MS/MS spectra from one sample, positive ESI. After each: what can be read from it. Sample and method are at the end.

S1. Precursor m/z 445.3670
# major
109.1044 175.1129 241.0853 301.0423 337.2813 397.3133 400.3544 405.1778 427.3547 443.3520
Ion formula probably C29H49O3+. Much of the strong signal is not assigned to this ion. Elutes at 442 s.

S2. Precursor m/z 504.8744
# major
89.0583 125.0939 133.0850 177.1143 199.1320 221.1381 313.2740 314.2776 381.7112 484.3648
No formula scored well. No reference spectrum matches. Elutes at 482 s.

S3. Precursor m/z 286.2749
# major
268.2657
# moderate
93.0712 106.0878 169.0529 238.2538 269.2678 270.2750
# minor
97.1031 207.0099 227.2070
The ion is C17H36NO2+. This scan alone may not settle the call. Elutes at 323 s.

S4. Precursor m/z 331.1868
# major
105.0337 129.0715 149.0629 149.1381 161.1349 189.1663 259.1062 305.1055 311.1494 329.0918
The ion is C18H28NaO4+. Another ion of the same compound would help confirm this. Much of the strong signal is not assigned to this ion. Elutes at 362 s.

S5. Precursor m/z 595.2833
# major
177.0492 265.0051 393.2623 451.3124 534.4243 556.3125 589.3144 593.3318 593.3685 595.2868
Ion formula probably C25H49NaO12P+. Another ion of the same compound would help confirm this. Elutes at 355 s.

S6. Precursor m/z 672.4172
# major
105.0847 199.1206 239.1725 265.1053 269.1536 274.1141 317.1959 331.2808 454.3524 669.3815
Ion formula probably C31H62NO14+. This scan alone may not settle the call. Elutes at 358 s.

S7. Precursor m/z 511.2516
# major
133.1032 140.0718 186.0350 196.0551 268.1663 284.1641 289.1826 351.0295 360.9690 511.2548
Ion formula probably C24H40NaO10+. Another ion of the same compound would help confirm this. Much of the strong signal is not assigned to this ion. Elutes at 275 s.

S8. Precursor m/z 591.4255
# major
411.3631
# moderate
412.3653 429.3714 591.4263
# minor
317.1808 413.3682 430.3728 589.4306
Ion C35H59O7+, likely [M+H]+ of C35H58O7; structure open. Elutes at 451 s.
Assigned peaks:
- 591.4263 C35H59O7+ (precursor)
- 429.3714 C29H49O2+
- 411.3631 C29H47O+
Ranked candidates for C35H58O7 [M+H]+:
- CCC(CCC(C)C1CCC2C3C(=O)C=C4CC(OC5OC(CO)C(O)C(O)C5O)CCC4(C)C3CCC12C)C(C)C, p=0.47
- none of these, p=0.53

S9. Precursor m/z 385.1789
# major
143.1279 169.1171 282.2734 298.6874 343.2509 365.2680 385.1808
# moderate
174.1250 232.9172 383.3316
By mass alone: 143.1279 C6H15N4+. No formula scored well. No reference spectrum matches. Elutes at 401 s.

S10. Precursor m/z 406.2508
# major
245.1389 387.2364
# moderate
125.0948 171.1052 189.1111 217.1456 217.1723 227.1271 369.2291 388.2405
No formula scored well. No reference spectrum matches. Elutes at 254 s.

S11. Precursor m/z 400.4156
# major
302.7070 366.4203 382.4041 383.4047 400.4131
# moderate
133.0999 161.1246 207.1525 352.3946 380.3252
Ion formula probably C25H54NO2+. Much of the strong signal is not assigned to this ion. Elutes at 493 s.

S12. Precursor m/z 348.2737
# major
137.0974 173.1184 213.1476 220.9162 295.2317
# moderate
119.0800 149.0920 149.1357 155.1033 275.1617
Ion formula probably C18H38NO5+. Much of the strong signal is not assigned to this ion. Elutes at 258 s.

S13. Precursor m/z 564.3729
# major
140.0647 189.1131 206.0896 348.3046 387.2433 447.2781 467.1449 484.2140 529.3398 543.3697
Ion formula probably C28H54NO10+. This scan alone may not settle the call. Elutes at 312 s.

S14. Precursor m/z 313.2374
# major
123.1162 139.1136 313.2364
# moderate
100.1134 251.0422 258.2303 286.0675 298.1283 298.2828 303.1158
Ion formula probably C18H33O4+. Another ion of the same compound would help confirm this. Much of the strong signal is not assigned to this ion. Elutes at 368 s.

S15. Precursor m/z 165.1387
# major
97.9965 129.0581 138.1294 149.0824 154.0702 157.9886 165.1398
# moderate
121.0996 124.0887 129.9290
Ion formula probably C10H17N2+. This scan alone may not settle the call. Much of the strong signal is not assigned to this ion. Elutes at 292 s.

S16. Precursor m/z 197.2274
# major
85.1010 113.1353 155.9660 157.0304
The ion is C14H29+. This scan alone may not settle the call. Elutes at 453 s.

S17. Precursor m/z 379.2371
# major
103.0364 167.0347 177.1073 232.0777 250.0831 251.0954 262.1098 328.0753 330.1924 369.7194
Ion formula probably C24H31N2O2+. Much of the strong signal is not assigned to this ion. Elutes at 455 s.

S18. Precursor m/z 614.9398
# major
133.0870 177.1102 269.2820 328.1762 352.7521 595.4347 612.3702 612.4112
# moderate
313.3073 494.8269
No formula scored well. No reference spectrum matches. Elutes at 474 s.

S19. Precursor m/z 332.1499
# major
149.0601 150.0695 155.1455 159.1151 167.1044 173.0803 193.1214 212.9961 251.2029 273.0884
Ion formula probably C18H22NO5+. This scan alone may not settle the call. Much of the strong signal is not assigned to this ion. Elutes at 288 s.

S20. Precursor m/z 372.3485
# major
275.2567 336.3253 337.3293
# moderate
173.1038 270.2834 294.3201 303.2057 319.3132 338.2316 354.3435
Ion formula probably C22H46NO3+. Much of the strong signal is not assigned to this ion. Elutes at 369 s.

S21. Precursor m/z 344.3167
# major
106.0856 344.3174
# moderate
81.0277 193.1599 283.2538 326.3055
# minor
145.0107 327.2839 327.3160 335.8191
Ion C20H42NO3+, likely [M+H]+ of C20H41NO3; structure open. Elutes at 412 s.
Assigned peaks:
- 344.3174 C20H42NO3+ (precursor)
- 326.3055 C20H40NO2+ (loss of H2O)
- 106.0856 C4H12NO2+

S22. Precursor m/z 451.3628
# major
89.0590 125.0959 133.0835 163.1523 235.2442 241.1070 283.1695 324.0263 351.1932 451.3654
Ion formula probably C24H51O7+. Much of the strong signal is not assigned to this ion. Elutes at 414 s.

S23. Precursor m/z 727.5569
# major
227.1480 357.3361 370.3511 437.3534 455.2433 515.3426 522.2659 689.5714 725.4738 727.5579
Ion formula probably C38H79O12+. Another ion of the same compound would help confirm this. Much of the strong signal is not assigned to this ion. Elutes at 490 s.

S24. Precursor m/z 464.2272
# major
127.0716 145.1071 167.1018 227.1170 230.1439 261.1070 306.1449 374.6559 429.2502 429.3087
Ion formula probably C24H34NO8+. Another ion of the same compound would help confirm this. Much of the strong signal is not assigned to this ion. Elutes at 283 s.

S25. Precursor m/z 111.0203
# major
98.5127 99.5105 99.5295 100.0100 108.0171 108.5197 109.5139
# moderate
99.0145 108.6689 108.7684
Ion formula probably C2H8O3P+. Much of the strong signal is not assigned to this ion. Elutes at 439 s.

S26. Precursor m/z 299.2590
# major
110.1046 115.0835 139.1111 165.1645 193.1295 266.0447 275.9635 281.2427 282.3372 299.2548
By mass alone: 165.1645 C12H21+. No formula scored well. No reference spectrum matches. Elutes at 347 s.

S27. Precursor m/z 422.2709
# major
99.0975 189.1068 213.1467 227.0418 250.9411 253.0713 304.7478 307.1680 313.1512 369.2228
No formula scored well. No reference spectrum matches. Elutes at 277 s.

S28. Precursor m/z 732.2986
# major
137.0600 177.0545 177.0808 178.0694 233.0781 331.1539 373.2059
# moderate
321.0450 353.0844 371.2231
Ion formula probably C40H46NO12+. Another ion of the same compound would help confirm this. Elutes at 327 s.
Assigned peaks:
- 373.2059 C15H33O10+
- 371.2231 C23H31O4+
- 353.0844 C16H17O9+
- 331.1539 C19H23O5+
- 321.0450 C11H13O11+
- 178.0694 C6H12NO5+
- 177.0545 C10H9O3+
- 137.0600 C8H9O2+

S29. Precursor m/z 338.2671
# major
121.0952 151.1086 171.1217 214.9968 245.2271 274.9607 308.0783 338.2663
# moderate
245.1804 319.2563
The ion is C18H37NNaO3+. Another ion of the same compound would help confirm this. Elutes at 369 s.

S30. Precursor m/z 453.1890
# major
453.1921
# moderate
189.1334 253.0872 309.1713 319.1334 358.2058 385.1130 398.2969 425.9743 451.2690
No formula scored well. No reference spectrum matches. Elutes at 307 s.

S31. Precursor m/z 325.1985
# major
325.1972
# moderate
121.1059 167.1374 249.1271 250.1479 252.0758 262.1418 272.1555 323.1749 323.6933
The ion is C16H30NaO5+. Another ion of the same compound would help confirm this. Much of the strong signal is not assigned to this ion. Elutes at 418 s.

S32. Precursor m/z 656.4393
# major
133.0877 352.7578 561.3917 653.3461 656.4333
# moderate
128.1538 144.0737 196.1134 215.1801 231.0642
No formula scored well. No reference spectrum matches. Elutes at 389 s.

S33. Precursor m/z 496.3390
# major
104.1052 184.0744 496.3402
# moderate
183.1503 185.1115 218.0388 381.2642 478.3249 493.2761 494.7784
The ion is C24H51NO7P+. Elutes at 364 s.

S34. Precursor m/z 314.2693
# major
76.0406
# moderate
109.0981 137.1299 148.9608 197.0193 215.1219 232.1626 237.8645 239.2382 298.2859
The ion is C18H36NO3+. Much of the strong signal is not assigned to this ion. Elutes at 423 s.

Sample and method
Source given for the study: Homo sapiens
Mass spectrometer: maXis
Preparation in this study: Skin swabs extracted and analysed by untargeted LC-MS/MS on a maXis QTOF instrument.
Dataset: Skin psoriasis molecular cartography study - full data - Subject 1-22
